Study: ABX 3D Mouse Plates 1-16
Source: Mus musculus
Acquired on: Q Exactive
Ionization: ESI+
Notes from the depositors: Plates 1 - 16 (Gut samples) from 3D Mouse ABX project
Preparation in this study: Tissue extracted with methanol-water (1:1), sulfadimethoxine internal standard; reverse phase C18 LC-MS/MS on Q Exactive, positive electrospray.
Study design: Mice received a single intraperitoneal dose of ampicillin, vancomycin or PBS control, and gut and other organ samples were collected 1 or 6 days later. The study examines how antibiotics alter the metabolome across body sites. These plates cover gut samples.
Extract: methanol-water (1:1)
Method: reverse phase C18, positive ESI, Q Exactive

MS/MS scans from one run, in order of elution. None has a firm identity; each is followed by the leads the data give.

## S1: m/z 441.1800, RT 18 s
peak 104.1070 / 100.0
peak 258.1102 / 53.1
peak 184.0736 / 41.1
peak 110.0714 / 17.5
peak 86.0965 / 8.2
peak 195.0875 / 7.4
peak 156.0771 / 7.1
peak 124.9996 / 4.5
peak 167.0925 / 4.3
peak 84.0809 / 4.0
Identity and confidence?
Fragments with one fitting formula: 156.0771 C6H10N3O2+, 110.0714 C5H8N3+, 104.1070 C5H14NO+, 86.0965 C5H12N+. Formula candidates: C19H29N4O6S+, score 0.18. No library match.

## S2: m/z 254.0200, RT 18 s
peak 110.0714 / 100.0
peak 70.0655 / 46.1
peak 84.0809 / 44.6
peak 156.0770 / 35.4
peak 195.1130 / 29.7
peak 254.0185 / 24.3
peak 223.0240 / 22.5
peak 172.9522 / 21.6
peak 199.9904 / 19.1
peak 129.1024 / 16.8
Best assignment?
No confident formula. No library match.

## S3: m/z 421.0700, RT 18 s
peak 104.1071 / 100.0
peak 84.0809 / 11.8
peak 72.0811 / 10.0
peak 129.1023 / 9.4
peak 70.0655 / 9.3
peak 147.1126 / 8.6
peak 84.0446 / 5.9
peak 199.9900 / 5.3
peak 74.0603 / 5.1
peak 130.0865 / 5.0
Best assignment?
Fragments with one fitting formula: 147.1126 C6H15N2O2+, 130.0865 C6H12NO2+, 129.1023 C6H13N2O+, 104.1071 C5H14NO+, 84.0809 C5H10N+, 84.0446 C4H6NO+, 74.0603 C3H8NO+, 72.0811 C4H10N+, 70.0655 C4H8N+. No confident formula. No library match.

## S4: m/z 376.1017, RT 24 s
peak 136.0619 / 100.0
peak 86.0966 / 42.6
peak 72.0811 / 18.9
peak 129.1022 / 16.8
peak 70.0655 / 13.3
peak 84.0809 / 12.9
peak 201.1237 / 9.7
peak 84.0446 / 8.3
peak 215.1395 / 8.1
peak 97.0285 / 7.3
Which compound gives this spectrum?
[M+H]+ of C12H18N5O7P; best candidate, uncertain: CCOP(=O)(O)OCC1OC(n2cnc3c(N)ncnc32)C(O)C1O. (p = 0.50).
Chance of each structure for C12H18N5O7P [M+H]+: CCOP(=O)(O)OCC1OC(n2cnc3c(N)ncnc32)C(O)C1O: 50%; other: 50%
Peaks: 215.1395 = C10H19N2O3+; 201.1237 = C9H17N2O3+; 136.0619 = C5H6N5+; 129.1022 = C6H13N2O+; 97.0285 = C5H5O2+; 86.0966 = C5H12N+; 84.0809 = C5H10N+; 84.0446 = C4H6NO+; 72.0811 = C4H10N+; 70.0655 = C4H8N+

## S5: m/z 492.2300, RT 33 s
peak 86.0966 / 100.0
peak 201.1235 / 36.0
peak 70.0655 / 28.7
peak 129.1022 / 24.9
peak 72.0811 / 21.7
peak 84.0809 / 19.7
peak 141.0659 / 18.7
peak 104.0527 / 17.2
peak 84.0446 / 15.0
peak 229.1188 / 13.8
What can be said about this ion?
Fragments with one fitting formula: 141.0659 C6H9N2O2+, 129.1022 C6H13N2O+, 86.0966 C5H12N+, 84.0809 C5H10N+, 84.0446 C4H6NO+, 72.0811 C4H10N+, 70.0655 C4H8N+. Formula candidates: C19H34N5O10+, score 0.31. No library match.

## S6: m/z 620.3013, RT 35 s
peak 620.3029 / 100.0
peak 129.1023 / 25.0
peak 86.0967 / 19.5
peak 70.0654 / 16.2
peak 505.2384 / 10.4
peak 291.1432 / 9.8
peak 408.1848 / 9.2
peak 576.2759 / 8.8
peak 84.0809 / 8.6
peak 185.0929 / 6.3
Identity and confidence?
Likely formula C26H43N7O9 ([M+Na]+, ion C26H43N7NaO9+). Likely class: Polypeptides. Another ion of the same compound would help confirm this. (p = 0.83).
Peaks: 620.3029 = precursor; 576.2759 = C24H39N7NaO8+ (loss of C2H4O); 505.2384 = C21H34N6NaO7+; 185.0929 = C8H13N2O3+; 129.1023 = C6H13N2O+; 86.0967 = C5H12N+; 84.0809 = C5H10N+; 70.0654 = C4H8N+

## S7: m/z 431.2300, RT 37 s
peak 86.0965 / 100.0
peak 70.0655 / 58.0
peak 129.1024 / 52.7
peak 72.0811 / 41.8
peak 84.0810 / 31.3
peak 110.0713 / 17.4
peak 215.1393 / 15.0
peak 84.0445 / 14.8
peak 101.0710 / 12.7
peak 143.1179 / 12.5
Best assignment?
Fragments with one fitting formula: 143.1179 C7H15N2O+, 129.1024 C6H13N2O+, 110.0713 C5H8N3+, 101.0710 C4H9N2O+, 86.0965 C5H12N+, 84.0810 C5H10N+, 84.0445 C4H6NO+, 72.0811 C4H10N+, 70.0655 C4H8N+. Formula candidates: C19H33N6NaO2P+, score 0.11. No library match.

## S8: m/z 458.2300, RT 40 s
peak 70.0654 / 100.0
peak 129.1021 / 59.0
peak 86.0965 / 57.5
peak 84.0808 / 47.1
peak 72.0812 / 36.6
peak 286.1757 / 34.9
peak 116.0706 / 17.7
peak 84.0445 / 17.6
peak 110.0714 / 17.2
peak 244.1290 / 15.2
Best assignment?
Fragments with one fitting formula: 129.1021 C6H13N2O+, 116.0706 C5H10NO2+, 110.0714 C5H8N3+, 86.0965 C5H12N+, 84.0808 C5H10N+, 84.0445 C4H6NO+, 72.0812 C4H10N+, 70.0654 C4H8N+. No confident formula. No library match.

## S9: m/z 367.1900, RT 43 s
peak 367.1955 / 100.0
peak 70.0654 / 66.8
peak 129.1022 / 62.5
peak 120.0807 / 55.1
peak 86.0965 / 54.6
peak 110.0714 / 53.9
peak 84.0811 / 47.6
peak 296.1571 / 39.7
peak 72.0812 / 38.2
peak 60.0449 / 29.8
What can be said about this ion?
Fragments with one fitting formula: 129.1022 C6H13N2O+, 120.0807 C8H10N+, 110.0714 C5H8N3+, 86.0965 C5H12N+, 84.0811 C5H10N+, 72.0812 C4H10N+, 70.0654 C4H8N+, 60.0449 C2H6NO+. No confident formula. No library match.

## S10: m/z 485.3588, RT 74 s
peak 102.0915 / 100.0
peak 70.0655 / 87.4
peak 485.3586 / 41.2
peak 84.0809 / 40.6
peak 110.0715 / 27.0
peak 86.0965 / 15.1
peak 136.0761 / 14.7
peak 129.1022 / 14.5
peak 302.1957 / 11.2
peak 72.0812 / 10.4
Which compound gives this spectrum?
Likely formula C26H48N2O6 ([M+H]+, ion C26H49N2O6+). (p = 0.84).
Chance of each structure for C26H48N2O6 [M+H]+: CC1(C)CC(OC(=O)CCC(=O)OC2CC(C)(C)N(CCO)C(C)(C)C2)CC(C)(C)N1CCO: 45%; CC1(C)CC(C(CC(=O)O)(C(=O)O)C2CC(C)(C)N(CCO)C(C)(C)C2)CC(C)(C)N1CCO: 9%; CCON1C(C)(C)CC(OC(=O)CCC(=O)OC2CC(C)(C)N(OCC)C(C)(C)C2)CC1(C)C: 9%; CON1C(C)(C)CC(OC(=O)CCCCC(=O)OC2CC(C)(C)N(OC)C(C)(C)C2)CC1(C)C: 6%; CC(O)N1C(C)(C)CC(OC(=O)CCC(=O)OC2CC(C)(C)N(C(C)O)C(C)(C)C2)CC1(C)C: 4%; other: 27%
Peaks: 485.3586 = precursor; 302.1957 = C15H28NO5+; 136.0761 = C8H10NO+; 129.1022 = C6H13N2O+; 102.0915 = C5H12NO+; 86.0965 = C5H12N+; 84.0809 = C5H10N+; 72.0812 = C4H10N+; 70.0655 = C4H8N+

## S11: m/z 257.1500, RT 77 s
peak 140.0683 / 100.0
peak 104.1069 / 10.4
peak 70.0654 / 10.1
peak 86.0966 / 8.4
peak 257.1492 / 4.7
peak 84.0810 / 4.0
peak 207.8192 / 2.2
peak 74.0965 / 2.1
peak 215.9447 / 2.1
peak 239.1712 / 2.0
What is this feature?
Fragments with one fitting formula: 104.1069 C5H14NO+, 86.0966 C5H12N+, 70.0654 C4H8N+. No confident formula. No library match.

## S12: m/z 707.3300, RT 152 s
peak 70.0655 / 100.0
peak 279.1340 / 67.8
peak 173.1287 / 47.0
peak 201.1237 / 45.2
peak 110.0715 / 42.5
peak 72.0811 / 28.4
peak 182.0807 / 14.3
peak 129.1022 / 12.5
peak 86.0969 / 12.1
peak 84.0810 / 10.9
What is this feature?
Fragments with one fitting formula: 173.1287 C8H17N2O2+, 129.1022 C6H13N2O+, 110.0715 C5H8N3+, 86.0969 C5H12N+, 84.0810 C5H10N+, 72.0811 C4H10N+, 70.0655 C4H8N+. No confident formula. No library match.

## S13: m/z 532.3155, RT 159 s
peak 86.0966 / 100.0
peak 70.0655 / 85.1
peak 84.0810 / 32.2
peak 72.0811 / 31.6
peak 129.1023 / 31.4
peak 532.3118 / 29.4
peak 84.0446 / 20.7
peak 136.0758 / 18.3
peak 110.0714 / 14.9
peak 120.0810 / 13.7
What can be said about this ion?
Fragments with one fitting formula: 136.0758 C8H10NO+, 129.1023 C6H13N2O+, 120.0810 C8H10N+, 110.0714 C5H8N3+, 86.0966 C5H12N+, 84.0810 C5H10N+, 84.0446 C4H6NO+, 72.0811 C4H10N+, 70.0655 C4H8N+. No confident formula. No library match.

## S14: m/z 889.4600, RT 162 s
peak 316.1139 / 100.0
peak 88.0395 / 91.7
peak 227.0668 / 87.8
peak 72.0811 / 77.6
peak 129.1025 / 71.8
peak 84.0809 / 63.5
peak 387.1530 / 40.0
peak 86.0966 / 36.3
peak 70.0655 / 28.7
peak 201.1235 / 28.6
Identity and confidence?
Fragments with one fitting formula: 129.1025 C6H13N2O+, 88.0395 C3H6NO2+, 86.0966 C5H12N+, 84.0809 C5H10N+, 72.0811 C4H10N+, 70.0655 C4H8N+. No confident formula. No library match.

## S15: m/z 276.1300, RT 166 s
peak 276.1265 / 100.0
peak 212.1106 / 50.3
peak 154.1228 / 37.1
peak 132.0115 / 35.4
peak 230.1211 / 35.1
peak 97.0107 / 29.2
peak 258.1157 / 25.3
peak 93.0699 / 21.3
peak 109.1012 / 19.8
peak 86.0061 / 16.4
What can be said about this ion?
Fragments with one fitting formula: 109.1012 C8H13+, 93.0699 C7H9+. No confident formula. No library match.

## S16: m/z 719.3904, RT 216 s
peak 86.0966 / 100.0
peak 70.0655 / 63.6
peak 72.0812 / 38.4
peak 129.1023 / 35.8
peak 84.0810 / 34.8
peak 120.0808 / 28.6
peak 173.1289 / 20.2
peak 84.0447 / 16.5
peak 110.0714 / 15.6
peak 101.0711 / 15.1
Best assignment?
Fragments with one fitting formula: 173.1289 C8H17N2O2+, 129.1023 C6H13N2O+, 120.0808 C8H10N+, 110.0714 C5H8N3+, 101.0711 C4H9N2O+, 86.0966 C5H12N+, 84.0810 C5H10N+, 84.0447 C4H6NO+, 72.0812 C4H10N+, 70.0655 C4H8N+. Formula candidates: C41H55N2O9+, score 0.11. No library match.

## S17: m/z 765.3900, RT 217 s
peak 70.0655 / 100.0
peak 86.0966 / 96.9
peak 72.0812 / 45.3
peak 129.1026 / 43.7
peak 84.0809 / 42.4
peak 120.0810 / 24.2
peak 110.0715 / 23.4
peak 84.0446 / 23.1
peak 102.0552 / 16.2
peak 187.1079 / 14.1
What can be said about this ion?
Fragments with one fitting formula: 129.1026 C6H13N2O+, 120.0810 C8H10N+, 110.0715 C5H8N3+, 102.0552 C4H8NO2+, 86.0966 C5H12N+, 84.0809 C5H10N+, 84.0446 C4H6NO+, 72.0812 C4H10N+, 70.0655 C4H8N+. No confident formula. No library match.

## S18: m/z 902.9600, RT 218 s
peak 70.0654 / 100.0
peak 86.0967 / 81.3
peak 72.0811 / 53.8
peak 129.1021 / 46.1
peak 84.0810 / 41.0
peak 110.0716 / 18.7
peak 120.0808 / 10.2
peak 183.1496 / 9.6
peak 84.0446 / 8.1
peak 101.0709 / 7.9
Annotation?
Fragments with one fitting formula: 129.1021 C6H13N2O+, 120.0808 C8H10N+, 110.0716 C5H8N3+, 101.0709 C4H9N2O+, 86.0967 C5H12N+, 84.0810 C5H10N+, 84.0446 C4H6NO+, 72.0811 C4H10N+, 70.0654 C4H8N+. No confident formula. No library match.

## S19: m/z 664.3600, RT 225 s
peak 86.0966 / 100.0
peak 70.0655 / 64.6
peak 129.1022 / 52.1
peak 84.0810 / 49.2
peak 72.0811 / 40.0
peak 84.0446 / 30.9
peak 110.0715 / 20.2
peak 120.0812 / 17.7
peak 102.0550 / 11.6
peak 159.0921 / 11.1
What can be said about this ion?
Fragments with one fitting formula: 159.0921 C10H11N2+, 129.1022 C6H13N2O+, 120.0812 C8H10N+, 110.0715 C5H8N3+, 102.0550 C4H8NO2+, 86.0966 C5H12N+, 84.0810 C5H10N+, 84.0446 C4H6NO+, 72.0811 C4H10N+, 70.0655 C4H8N+. Formula candidates: C37H50N3O8+, score 0.10. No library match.

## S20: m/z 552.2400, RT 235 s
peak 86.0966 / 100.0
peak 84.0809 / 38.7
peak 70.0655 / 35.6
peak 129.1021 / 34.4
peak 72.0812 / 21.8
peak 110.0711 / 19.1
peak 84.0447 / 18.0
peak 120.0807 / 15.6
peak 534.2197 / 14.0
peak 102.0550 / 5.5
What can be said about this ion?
Formula candidates: C22H38N3O13+, score 0.81. The first would be C22H37N3O13 as [M+H]+. Assuming C22H38N3O13+: main product ions: 129.1021 C6H13N2O+, 120.0807 C8H10N+, 110.0711 C5H8N3+, 102.0550 C4H8NO2+, 86.0966 C5H12N+, 84.0809 C5H10N+, 84.0447 C4H6NO+, 72.0812 C4H10N+, 70.0655 C4H8N+. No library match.

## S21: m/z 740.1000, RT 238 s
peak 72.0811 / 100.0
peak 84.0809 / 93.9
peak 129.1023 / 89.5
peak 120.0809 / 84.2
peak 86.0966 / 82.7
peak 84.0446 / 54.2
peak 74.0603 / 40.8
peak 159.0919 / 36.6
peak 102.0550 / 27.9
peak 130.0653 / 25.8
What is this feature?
Fragments with one fitting formula: 159.0919 C10H11N2+, 130.0653 C9H8N+, 129.1023 C6H13N2O+, 120.0809 C8H10N+, 102.0550 C4H8NO2+, 86.0966 C5H12N+, 84.0809 C5H10N+, 84.0446 C4H6NO+, 74.0603 C3H8NO+, 72.0811 C4H10N+. No confident formula. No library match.

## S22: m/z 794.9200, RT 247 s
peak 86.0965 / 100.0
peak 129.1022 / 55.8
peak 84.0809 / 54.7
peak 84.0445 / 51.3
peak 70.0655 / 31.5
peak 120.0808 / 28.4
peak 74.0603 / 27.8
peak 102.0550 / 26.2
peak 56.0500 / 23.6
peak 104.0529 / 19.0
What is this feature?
Fragments with one fitting formula: 129.1022 C6H13N2O+, 120.0808 C8H10N+, 102.0550 C4H8NO2+, 86.0965 C5H12N+, 84.0809 C5H10N+, 84.0445 C4H6NO+, 74.0603 C3H8NO+, 70.0655 C4H8N+, 56.0500 C3H6N+. No confident formula. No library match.

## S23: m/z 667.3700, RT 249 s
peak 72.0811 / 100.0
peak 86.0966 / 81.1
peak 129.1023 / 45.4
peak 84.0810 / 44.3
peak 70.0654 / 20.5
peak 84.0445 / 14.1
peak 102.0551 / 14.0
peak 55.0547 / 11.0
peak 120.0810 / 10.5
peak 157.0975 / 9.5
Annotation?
Fragments with one fitting formula: 157.0975 C7H13N2O2+, 129.1023 C6H13N2O+, 120.0810 C8H10N+, 102.0551 C4H8NO2+, 86.0966 C5H12N+, 84.0810 C5H10N+, 84.0445 C4H6NO+, 72.0811 C4H10N+, 70.0654 C4H8N+, 55.0547 C4H7+. No confident formula. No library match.

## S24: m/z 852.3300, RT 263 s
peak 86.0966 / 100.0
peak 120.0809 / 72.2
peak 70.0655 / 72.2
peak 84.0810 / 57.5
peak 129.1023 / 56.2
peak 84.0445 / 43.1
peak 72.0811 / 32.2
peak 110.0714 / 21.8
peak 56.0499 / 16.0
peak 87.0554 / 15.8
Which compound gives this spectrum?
Fragments with one fitting formula: 129.1023 C6H13N2O+, 120.0809 C8H10N+, 110.0714 C5H8N3+, 87.0554 C3H7N2O+, 86.0966 C5H12N+, 84.0810 C5H10N+, 84.0445 C4H6NO+, 72.0811 C4H10N+, 70.0655 C4H8N+, 56.0499 C3H6N+. No confident formula. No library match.

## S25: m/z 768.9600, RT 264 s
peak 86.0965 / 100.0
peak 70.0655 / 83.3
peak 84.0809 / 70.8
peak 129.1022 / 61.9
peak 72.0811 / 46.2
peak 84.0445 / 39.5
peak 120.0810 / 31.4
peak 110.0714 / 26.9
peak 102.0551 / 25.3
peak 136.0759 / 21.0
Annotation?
Fragments with one fitting formula: 136.0759 C8H10NO+, 129.1022 C6H13N2O+, 120.0810 C8H10N+, 110.0714 C5H8N3+, 102.0551 C4H8NO2+, 86.0965 C5H12N+, 84.0809 C5H10N+, 84.0445 C4H6NO+, 72.0811 C4H10N+, 70.0655 C4H8N+. No confident formula. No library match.

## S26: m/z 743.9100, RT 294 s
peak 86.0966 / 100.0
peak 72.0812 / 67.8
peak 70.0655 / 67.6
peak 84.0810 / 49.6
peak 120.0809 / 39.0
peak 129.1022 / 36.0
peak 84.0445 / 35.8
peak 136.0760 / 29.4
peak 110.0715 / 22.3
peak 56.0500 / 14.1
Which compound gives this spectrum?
Fragments with one fitting formula: 136.0760 C8H10NO+, 129.1022 C6H13N2O+, 120.0809 C8H10N+, 110.0715 C5H8N3+, 86.0966 C5H12N+, 84.0810 C5H10N+, 84.0445 C4H6NO+, 72.0812 C4H10N+, 70.0655 C4H8N+, 56.0500 C3H6N+. No confident formula. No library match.

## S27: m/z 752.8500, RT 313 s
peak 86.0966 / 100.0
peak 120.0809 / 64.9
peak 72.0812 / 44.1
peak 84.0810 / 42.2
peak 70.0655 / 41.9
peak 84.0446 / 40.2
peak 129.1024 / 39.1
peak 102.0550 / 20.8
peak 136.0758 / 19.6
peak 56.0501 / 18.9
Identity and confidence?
Fragments with one fitting formula: 136.0758 C8H10NO+, 129.1024 C6H13N2O+, 120.0809 C8H10N+, 102.0550 C4H8NO2+, 86.0966 C5H12N+, 84.0810 C5H10N+, 84.0446 C4H6NO+, 72.0812 C4H10N+, 70.0655 C4H8N+, 56.0501 C3H6N+. No confident formula. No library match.

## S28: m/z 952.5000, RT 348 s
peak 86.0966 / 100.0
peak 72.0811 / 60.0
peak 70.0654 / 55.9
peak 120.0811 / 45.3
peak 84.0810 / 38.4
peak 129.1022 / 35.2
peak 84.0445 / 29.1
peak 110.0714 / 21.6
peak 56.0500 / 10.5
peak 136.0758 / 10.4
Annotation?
Fragments with one fitting formula: 136.0758 C8H10NO+, 129.1022 C6H13N2O+, 120.0811 C8H10N+, 110.0714 C5H8N3+, 86.0966 C5H12N+, 84.0810 C5H10N+, 84.0445 C4H6NO+, 72.0811 C4H10N+, 70.0654 C4H8N+, 56.0500 C3H6N+. No confident formula. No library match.

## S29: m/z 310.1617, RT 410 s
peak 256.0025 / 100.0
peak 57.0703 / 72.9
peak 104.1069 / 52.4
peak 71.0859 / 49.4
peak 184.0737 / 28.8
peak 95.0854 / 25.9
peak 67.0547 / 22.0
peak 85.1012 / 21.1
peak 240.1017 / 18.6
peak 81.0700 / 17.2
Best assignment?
Fragments with one fitting formula: 104.1069 C5H14NO+, 95.0854 C7H11+, 85.1012 C6H13+, 81.0700 C6H9+, 71.0859 C5H11+, 67.0547 C5H7+, 57.0703 C4H9+. No confident formula. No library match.

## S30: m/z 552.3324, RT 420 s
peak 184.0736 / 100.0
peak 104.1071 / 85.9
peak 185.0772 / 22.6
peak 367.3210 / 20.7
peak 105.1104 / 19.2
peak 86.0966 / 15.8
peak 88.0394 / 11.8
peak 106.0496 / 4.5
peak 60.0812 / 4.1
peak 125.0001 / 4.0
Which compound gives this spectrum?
Tentatively the lipid LPS 20:1 (C26H50NO9P, [M+H]+). (p = 0.60).
Peaks: 367.3210 = C23H43O3+; 184.0736 = C5H15NO4P+; 125.0001 = C2H6O4P+; 106.0496 = C3H8NO3+; 104.1071 = C5H14NO+; 88.0394 = C3H6NO2+; 86.0966 = C5H12N+; 60.0812 = C3H10N+

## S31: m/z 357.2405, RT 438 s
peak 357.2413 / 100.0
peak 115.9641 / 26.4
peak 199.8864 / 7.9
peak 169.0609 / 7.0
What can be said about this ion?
Ion formula probably C21H34NaO3+. Another ion of the same compound would help confirm this.

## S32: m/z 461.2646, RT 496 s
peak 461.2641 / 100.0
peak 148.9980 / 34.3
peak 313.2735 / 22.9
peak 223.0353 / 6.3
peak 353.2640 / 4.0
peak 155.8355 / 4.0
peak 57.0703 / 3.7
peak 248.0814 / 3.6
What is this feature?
[M+Na]+ of C21H43O7P; a weak lead is CCCCCCCCCCCCCCCC(=O)OCC(O)COP(=O)(O)OCC or something close to it. Likely class: Glycerophospholipids. (p = 0.53).
Chance of each structure for C21H43O7P [M+Na]+: CCCCCCCCCCCCCCCC(=O)OCC(O)COP(=O)(O)OCC: 53%; CCCCCCCCCCCCCCCC(=O)OCC(O)COP(=O)(OC)OC: 24%; other: 23%
Peaks: 461.2641 = precursor; 313.2735 = C19H37O3+; 223.0353 = C5H13NaO6P+; 148.9980 = C2H7NaO4P+; 57.0703 = C4H9+

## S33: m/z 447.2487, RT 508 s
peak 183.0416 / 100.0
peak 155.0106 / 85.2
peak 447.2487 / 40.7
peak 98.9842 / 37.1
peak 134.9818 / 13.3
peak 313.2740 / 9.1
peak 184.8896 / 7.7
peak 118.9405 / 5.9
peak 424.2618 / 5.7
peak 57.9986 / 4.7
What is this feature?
[M+Na]+ of C20H41O7P; a weak lead is CCCCCCCCCCCCCCCC(=O)OCC(O)COP(=O)(O)OC or something close to it. Likely class: Glycerophospholipids. A better scan would help confirm this. (p = 0.52).
Chance of each structure for C20H41O7P [M+Na]+: CCCCCCCCCCCCCCCC(=O)OCC(O)COP(=O)(O)OC: 52%; other: 48%
Peaks: 447.2487 = precursor; 313.2740 = C19H37O3+; 134.9818 = CH5NaO4P+

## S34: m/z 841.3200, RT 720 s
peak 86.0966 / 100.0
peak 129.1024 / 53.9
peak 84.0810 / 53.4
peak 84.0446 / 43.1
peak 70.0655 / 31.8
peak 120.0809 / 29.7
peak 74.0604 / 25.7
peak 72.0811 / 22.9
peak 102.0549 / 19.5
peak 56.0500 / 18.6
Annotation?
Fragments with one fitting formula: 129.1024 C6H13N2O+, 120.0809 C8H10N+, 102.0549 C4H8NO2+, 86.0966 C5H12N+, 84.0810 C5H10N+, 84.0446 C4H6NO+, 74.0604 C3H8NO+, 72.0811 C4H10N+, 70.0655 C4H8N+, 56.0500 C3H6N+. No confident formula. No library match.
